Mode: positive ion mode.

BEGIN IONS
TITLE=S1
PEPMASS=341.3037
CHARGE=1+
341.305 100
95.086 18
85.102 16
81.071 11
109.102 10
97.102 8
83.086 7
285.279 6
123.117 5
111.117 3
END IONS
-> Tentatively the lipid MG 18:0 (C21H42O4, [M+H-H2O]+). RT 636 s.
Assigned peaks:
- 81.071 = C6H9+
- 83.086 = C6H11+
- 85.102 = C6H13+
- 95.086 = C7H11+
- 97.102 = C7H13+
- 109.102 = C8H13+
- 111.117 = C8H15+
- 123.117 = C9H15+
- 285.279 = C18H37O2+ (loss of C3H4O)
- 341.305 = C21H41O3+ (precursor)

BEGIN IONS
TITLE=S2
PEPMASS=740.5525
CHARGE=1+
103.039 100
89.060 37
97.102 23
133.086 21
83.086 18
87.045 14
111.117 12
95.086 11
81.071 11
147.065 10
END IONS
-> Tentatively CCCCCCCCC=CCCCCCCCCOCCOCCOCCOCCOCCOCCOCCOCCOCCOCC(=O)O or a related isomer (C38H74O12, [M+NH4]+). RT 638 s.
Assigned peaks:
- 81.071 = C6H9+
- 83.086 = C6H11+
- 87.045 = C4H7O2+
- 89.060 = C4H9O2+
- 95.086 = C7H11+
- 97.102 = C7H13+
- 103.039 = C4H7O3+
- 111.117 = C8H15+
- 133.086 = C6H13O3+
- 147.065 = C6H11O4+
Structure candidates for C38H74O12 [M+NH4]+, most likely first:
- CCCCCCCCC=CCCCCCCCCOCCOCCOCCOCCOCCOCCOCCOCCOCCOCC(=O)O (0.53)
- something else (0.47)

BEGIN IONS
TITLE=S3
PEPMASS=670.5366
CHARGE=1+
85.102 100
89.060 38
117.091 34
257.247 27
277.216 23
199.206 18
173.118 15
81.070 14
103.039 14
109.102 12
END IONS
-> Small ions: 173.118 C9H17O3+, 117.091 C6H13O2+, 109.102 C8H13+, 103.039 C4H7O3+, 89.060 C4H9O2+, 85.102 C6H13+, 81.070 C6H9+. Often a marker: 89.060 (polyethylene glycol unit); isomers are possible. Tentative formulas, best first: C37H72N3O7+ (score 0.46, explains 100%). RT 638 s.

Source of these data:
Source: Mus musculus
MS platform: Q Exactive
Preparation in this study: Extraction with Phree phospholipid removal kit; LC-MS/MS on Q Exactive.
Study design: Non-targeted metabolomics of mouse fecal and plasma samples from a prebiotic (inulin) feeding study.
Material: feces
Treatment: inulin prebiotic
Extract: Phree phospholipid removal kit
Project: Plasma and Fecal Samples
Accession: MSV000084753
